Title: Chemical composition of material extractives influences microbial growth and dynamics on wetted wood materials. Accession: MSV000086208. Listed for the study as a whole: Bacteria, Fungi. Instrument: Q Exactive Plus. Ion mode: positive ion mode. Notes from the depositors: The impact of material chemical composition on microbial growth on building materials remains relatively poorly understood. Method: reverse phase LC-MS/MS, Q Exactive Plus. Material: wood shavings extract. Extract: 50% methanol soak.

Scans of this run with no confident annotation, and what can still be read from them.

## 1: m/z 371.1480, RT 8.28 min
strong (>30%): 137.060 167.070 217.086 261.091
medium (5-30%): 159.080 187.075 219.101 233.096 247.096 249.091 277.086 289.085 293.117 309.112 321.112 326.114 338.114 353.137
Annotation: Likely Medioresil, COc1cc(C2OCC3C(c4cc(OC)c(O)c(OC)c4)OCC23)ccc1O or a close isomer (C21H24O7, [M+H-H2O]+). Estimated probability 0.83.
Chance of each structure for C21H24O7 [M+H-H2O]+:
Medioresil, COc1cc(C2OCC3C(c4cc(OC)c(O)c(OC)c4)OCC23)ccc1O 36%
not listed 64%
Assigned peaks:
137.060 = C8H9O2+
159.080 = C11H11O+
167.070 = C9H11O3+
187.075 = C12H11O2+
217.086 = C13H13O3+
219.101 = C13H15O3+
233.096 = C17H13O+
247.096 = C14H15O4+
249.091 = C17H13O2+
261.091 = C18H13O2+
277.086 = C18H13O3+ (loss of C3H10O3)
289.085 = C19H13O3+ (loss of C2H10O3)
293.117 = C19H17O3+ (loss of C2H6O3)
309.112 = C19H17O4+ (loss of C2H6O2)
321.112 = C20H17O4+ (loss of CH6O2)
353.137 = C21H21O5+ (loss of H2O)

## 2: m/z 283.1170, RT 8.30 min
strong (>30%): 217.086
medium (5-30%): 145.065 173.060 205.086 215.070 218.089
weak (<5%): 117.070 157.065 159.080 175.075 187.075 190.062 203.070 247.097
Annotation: C14H19O6+; most likely C14H18O6 as [M+H]+. No structure assigned. Estimated probability 0.89.
Assigned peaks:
145.065 = C10H9O+
157.065 = C11H9O+
173.060 = C11H9O2+
187.075 = C12H11O2+ (loss of C2H8O4)
205.086 = C12H13O3+ (loss of C2H6O3)
215.070 = C13H11O3+ (loss of CH8O3)
217.086 = C13H13O3+ (loss of CH6O3)

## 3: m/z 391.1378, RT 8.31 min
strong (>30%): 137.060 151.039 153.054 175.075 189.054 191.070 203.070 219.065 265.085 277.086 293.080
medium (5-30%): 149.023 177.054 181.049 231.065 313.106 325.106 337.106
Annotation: C20H23O8+; most likely C20H22O8 as [M+H]+. No structure assigned. Estimated probability 0.79.
Assigned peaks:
137.060 = C8H9O2+
149.023 = C8H5O3+
151.039 = C8H7O3+
153.054 = C8H9O3+
175.075 = C11H11O2+
177.054 = C10H9O3+
181.049 = C9H9O4+
189.054 = C11H9O3+
191.070 = C11H11O3+
203.070 = C12H11O3+
219.065 = C12H11O4+
231.065 = C13H11O4+
265.085 = C17H13O3+
277.086 = C18H13O3+
293.080 = C18H13O4+ (loss of C2H10O4)
313.106 = C18H17O5+ (loss of C2H6O3)
325.106 = C19H17O5+ (loss of CH6O3)
337.106 = C20H17O5+ (loss of 3 H2O)

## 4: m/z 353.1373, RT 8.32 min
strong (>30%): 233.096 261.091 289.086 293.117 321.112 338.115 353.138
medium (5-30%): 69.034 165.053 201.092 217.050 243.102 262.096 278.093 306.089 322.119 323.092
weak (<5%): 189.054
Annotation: C21H21O5+; most likely C21H20O5 as [M+H]+. No structure assigned. Estimated probability 0.82.
Assigned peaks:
69.034 = C4H5O+
165.053 = C9H9O3+
189.054 = C11H9O3+
201.092 = C13H13O2+
217.050 = C12H9O4+
233.096 = C17H13O+
243.102 = C15H15O3+
261.091 = C18H13O2+ (loss of C3H8O3)
289.086 = C19H13O3+ (loss of C2H8O2)
293.117 = C19H17O3+ (loss of C2H4O2)
321.112 = C20H17O4+ (loss of CH4O)
323.092 = C19H15O5+ (loss of C2H6)
353.138 = precursor

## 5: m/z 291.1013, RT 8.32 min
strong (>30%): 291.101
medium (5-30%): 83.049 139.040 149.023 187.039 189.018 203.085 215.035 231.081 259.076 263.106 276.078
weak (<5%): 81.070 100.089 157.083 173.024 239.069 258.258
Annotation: Best ion formula, uncertain: C19H15O3+. Estimated probability 0.63.
Assigned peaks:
83.049 = C5H7O+
139.040 = C7H7O3+
149.023 = C8H5O3+
187.039 = C11H7O3+
203.085 = C16H11+ (loss of C3H4O3)
231.081 = C17H11O+ (loss of C2H4O2)
239.069 = C15H11O3+ (loss of C4H4)
259.076 = C18H11O2+ (loss of CH4O)
263.106 = C18H15O2+ (loss of CO)
291.101 = precursor

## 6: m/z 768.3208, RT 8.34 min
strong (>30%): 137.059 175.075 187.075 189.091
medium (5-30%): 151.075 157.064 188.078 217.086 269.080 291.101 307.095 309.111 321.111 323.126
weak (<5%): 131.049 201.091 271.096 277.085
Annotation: Tentatively COc1cc(CC2(O)COC(c3cc(OC)c(O)c(-c4cc(CC5(O)COC(c6ccc(O)c(OC)c6)C5CO)cc(OC)c4O)c3)C2CO)ccc1O or a related isomer (C40H46O14, [M+NH4]+). Estimated probability 0.51.
Assigned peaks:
131.049 = C9H7O+
137.059 = C8H9O2+
151.075 = C9H11O2+
157.064 = C11H9O+
175.075 = C11H11O2+
187.075 = C12H11O2+
189.091 = C12H13O2+
201.091 = C13H13O2+
217.086 = C13H13O3+
269.080 = C16H13O4+
271.096 = C16H15O4+
277.085 = C18H13O3+
291.101 = C19H15O3+
307.095 = C19H15O4+
309.111 = C19H17O4+
321.111 = C20H17O4+
323.126 = C20H19O4+

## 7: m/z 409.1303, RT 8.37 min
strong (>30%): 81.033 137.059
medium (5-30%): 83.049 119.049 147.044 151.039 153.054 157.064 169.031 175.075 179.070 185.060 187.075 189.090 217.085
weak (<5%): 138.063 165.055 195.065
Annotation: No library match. Ranked ion formulas (unconfirmed): C20H25O7S+ (score 0.10, explains 97%).

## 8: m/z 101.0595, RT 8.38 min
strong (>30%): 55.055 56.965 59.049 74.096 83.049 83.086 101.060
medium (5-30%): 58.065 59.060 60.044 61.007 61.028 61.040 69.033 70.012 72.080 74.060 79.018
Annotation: C5H9O2+; most likely C5H8O2 as [M+H]+. No structure assigned.

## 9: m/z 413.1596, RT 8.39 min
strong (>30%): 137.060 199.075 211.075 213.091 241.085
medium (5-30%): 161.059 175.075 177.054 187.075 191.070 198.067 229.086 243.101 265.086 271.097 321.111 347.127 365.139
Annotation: Best ion formula, uncertain: C23H25O7+. Estimated probability 0.57.
Assigned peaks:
137.060 = C8H9O2+
161.059 = C10H9O2+
175.075 = C11H11O2+
177.054 = C10H9O3+
187.075 = C12H11O2+
191.070 = C11H11O3+
199.075 = C13H11O2+
211.075 = C14H11O2+
213.091 = C14H13O2+
229.086 = C14H13O3+
241.085 = C15H13O3+
243.101 = C15H15O3+
265.086 = C17H13O3+
271.097 = C16H15O4+
321.111 = C20H17O4+ (loss of C3H8O3)
347.127 = C22H19O4+ (loss of CH6O3)
365.139 = C22H21O5+ (loss of CH4O2)

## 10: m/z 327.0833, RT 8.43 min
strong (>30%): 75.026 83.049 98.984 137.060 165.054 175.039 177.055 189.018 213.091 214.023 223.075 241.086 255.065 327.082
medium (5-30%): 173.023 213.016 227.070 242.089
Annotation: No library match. Ranked ion formulas (unconfirmed): C16H16NaO6+ (score 0.23, explains 92%).

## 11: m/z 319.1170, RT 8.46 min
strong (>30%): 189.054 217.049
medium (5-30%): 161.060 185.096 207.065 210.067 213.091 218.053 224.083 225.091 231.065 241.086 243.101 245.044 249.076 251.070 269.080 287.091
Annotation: C17H19O6+; most likely C17H18O6 as [M+H]+. No structure assigned. Estimated probability 0.87.
Assigned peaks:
161.060 = C10H9O2+
185.096 = C13H13O+
189.054 = C11H9O3+
207.065 = C11H11O4+
213.091 = C14H13O2+
217.049 = C12H9O4+
225.091 = C15H13O2+ (loss of C2H6O4)
231.065 = C13H11O4+ (loss of C4H8O2)
241.086 = C15H13O3+ (loss of C2H6O3)
243.101 = C15H15O3+ (loss of C2H4O3)
245.044 = C13H9O5+ (loss of C4H10O)
249.076 = C13H13O5+ (loss of C4H6O)
251.070 = C16H11O3+ (loss of CH8O3)
269.080 = C16H13O4+ (loss of CH6O2)
287.091 = C16H15O5+ (loss of CH4O)

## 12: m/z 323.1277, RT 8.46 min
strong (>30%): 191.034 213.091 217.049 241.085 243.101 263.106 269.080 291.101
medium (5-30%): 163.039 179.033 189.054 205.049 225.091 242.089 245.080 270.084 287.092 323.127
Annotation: Best ion formula, uncertain: C20H19O4+. Estimated probability 0.85.
Assigned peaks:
163.039 = C9H7O3+
179.033 = C9H7O4+
189.054 = C11H9O3+
191.034 = C10H7O4+
205.049 = C11H9O4+
213.091 = C14H13O2+
217.049 = C12H9O4+
225.091 = C15H13O2+ (loss of C5H6O2)
241.085 = C15H13O3+ (loss of C5H6O)
243.101 = C15H15O3+ (loss of C5H4O)
245.080 = C14H13O4+ (loss of C6H6)
263.106 = C18H15O2+ (loss of C2H4O2)
269.080 = C16H13O4+ (loss of C4H6)
291.101 = C19H15O3+ (loss of CH4O)
323.127 = precursor

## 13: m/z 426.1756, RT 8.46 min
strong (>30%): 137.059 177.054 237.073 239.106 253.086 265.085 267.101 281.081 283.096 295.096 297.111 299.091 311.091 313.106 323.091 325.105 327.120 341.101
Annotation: Best ion formula, uncertain: C20H28NO9+. Estimated probability 0.81.
Assigned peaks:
137.059 = C8H9O2+
177.054 = C10H9O3+
265.085 = C17H13O3+
267.101 = C17H15O3+
281.081 = C17H13O4+
283.096 = C17H15O4+
295.096 = C18H15O4+
297.111 = C18H17O4+
299.091 = C17H15O5+
311.091 = C18H15O5+
313.106 = C18H17O5+
323.091 = C19H15O5+
325.105 = C19H17O5+
327.120 = C19H19O5+ (loss of CH9NO4)
341.101 = C19H17O6+ (loss of CH11NO3)

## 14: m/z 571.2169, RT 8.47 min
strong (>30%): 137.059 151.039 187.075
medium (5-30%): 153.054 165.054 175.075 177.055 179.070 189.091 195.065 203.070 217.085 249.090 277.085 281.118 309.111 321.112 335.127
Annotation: C30H35O11+; most likely C30H34O11 as [M+H]+. No structure assigned. Estimated probability 0.90.
Assigned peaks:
137.059 = C8H9O2+
151.039 = C8H7O3+
153.054 = C8H9O3+
165.054 = C9H9O3+
175.075 = C11H11O2+
177.055 = C10H9O3+
179.070 = C10H11O3+
187.075 = C12H11O2+
189.091 = C12H13O2+
195.065 = C10H11O4+
203.070 = C12H11O3+
217.085 = C13H13O3+
249.090 = C17H13O2+
277.085 = C18H13O3+
281.118 = C18H17O3+
309.111 = C19H17O4+
321.112 = C20H17O4+
335.127 = C21H19O4+

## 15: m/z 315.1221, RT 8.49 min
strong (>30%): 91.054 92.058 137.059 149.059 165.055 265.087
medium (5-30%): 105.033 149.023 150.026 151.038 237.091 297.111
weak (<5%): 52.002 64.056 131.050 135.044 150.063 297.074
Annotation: C18H19O5+; most likely C18H18O5 as [M+H]+. No structure assigned. Estimated probability 0.86.
Assigned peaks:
91.054 = C7H7+
105.033 = C7H5O+
135.044 = C8H7O2+
137.059 = C8H9O2+
149.023 = C8H5O3+
149.059 = C9H9O2+
151.038 = C8H7O3+
165.055 = C9H9O3+
237.091 = C16H13O2+ (loss of C2H6O3)
265.087 = C17H13O3+ (loss of CH6O2)
297.111 = C18H17O4+ (loss of H2O)
